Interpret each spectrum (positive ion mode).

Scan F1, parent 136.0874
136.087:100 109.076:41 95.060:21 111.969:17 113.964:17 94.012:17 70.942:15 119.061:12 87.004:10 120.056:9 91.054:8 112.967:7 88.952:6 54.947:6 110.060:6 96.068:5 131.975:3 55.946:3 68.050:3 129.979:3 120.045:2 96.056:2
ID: Tentative composition C7H10N3+. This spectrum alone may not be enough to confirm it. Retention 467 s.

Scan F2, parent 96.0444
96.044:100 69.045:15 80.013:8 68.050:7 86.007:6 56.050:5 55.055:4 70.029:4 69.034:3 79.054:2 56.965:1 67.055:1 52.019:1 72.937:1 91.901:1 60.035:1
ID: C5H6NO+; most likely C5H5NO as [M+H]+. No structure assigned. Retention 487 s.

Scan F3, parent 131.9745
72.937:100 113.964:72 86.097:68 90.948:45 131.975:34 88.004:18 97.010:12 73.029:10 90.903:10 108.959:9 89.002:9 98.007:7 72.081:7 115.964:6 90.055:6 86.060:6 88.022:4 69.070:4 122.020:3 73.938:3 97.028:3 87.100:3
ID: Likely iron adduct ion: FeC2H6NO2+. (p = 0.97). Retention 508 s.

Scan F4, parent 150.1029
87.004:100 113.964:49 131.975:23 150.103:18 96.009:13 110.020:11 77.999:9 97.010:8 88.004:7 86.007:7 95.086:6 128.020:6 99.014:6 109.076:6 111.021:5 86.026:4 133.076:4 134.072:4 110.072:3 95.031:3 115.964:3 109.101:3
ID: Tentative composition C8H12N3+. This spectrum alone may not be enough to confirm it. Much of the strong signal is not assigned to this ion. Retention 287 s.

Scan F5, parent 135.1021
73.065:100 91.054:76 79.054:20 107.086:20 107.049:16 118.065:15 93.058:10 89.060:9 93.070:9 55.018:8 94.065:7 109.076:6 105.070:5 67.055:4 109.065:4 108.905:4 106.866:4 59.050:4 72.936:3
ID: C6H15O3+; most likely C6H14O3 as [M+H]+. No structure assigned. Retention 112 s.

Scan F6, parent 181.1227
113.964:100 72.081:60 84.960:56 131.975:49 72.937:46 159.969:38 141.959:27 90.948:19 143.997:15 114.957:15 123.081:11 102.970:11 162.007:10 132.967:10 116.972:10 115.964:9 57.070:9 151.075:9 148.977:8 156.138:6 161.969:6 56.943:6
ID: Tentative composition C11H17O2+. May be an in-source fragment. Much of the strong signal is not assigned to this ion. Retention 182 s.

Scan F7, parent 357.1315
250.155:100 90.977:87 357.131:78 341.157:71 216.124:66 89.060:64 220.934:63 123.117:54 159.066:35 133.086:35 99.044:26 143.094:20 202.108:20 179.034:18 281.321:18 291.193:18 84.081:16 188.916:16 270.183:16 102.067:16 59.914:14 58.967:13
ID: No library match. No confident formula. Fragments with one fitting formula: 159.066 C7H11O4+, 133.086 C6H13O3+, 123.117 C9H15+, 99.044 C5H7O2+, 89.060 C4H9O2+, 84.081 C5H10N+. Retention 160 s.

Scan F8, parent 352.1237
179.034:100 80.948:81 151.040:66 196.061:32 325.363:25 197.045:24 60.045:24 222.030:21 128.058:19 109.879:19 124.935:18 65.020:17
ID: Tentative composition C13H22NO10+. Much of the strong signal is not assigned to this ion. Retention 217 s.

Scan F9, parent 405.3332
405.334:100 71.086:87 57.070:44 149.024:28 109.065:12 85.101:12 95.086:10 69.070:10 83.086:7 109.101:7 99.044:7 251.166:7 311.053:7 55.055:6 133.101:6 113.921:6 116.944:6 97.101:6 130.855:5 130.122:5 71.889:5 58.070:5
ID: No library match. No confident formula. Fragments with one fitting formula: 133.101 C10H13+, 109.101 C8H13+, 109.065 C7H9O+, 99.044 C5H7O2+, 97.101 C7H13+, 95.086 C7H11+, 85.101 C6H13+, 83.086 C6H11+, 71.086 C5H11+, 69.070 C5H9+, 57.070 C4H9+, 55.055 C4H7+. Retention 358 s.

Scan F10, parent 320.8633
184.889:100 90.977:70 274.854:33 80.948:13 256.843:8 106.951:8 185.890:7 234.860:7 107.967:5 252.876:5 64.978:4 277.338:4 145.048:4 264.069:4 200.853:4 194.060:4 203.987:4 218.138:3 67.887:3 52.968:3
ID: Reads as inorganic or metal-containing ion. (p = 0.80). Retention 466 s.

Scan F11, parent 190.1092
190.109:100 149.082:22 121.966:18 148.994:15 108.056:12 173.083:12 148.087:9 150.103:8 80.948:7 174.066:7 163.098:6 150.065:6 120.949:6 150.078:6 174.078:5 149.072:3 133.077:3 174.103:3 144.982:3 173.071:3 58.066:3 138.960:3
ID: Tentative composition C9H12N5+. Retention 466 s.

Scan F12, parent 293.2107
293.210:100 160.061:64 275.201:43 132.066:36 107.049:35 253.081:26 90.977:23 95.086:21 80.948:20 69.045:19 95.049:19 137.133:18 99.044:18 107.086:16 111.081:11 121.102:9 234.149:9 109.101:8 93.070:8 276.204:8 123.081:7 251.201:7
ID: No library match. No confident formula. Neutral losses: H2O to 275.201, C2H2O to 251.201. Fragments with one fitting formula: 137.133 C10H17+, 123.081 C8H11O+, 121.102 C9H13+, 111.081 C7H11O+, 109.101 C8H13+, 107.086 C8H11+, 107.049 C7H7O+, 99.044 C5H7O2+, 95.086 C7H11+, 95.049 C6H7O+, 93.070 C7H9+, 69.045 C3H5N2+. Retention 290 s.

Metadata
Organism: Mus musculus
Acquired on: Q Exactive
Study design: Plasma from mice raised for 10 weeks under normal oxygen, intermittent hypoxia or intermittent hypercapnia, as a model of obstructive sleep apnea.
Sample: material: blood plasma; time: 10 weeks
Title: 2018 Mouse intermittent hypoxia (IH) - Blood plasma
Tags: intermittent hypoxia, Blood plasma
MassIVE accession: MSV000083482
